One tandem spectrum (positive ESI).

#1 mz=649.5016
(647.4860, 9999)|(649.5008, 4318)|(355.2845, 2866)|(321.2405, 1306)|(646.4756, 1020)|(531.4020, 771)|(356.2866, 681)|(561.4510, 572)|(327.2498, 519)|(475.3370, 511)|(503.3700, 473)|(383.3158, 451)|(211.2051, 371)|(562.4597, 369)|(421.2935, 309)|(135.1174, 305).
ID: Tentative composition C37H70NaO7+. This ion alone may not settle the call. Eluted at 663 s.

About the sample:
Source given for the study: food metagenome
Instrument: maXis
This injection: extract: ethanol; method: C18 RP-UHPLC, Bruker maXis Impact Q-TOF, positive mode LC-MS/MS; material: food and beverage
Study: Global Foodomics dataset 3500
Repository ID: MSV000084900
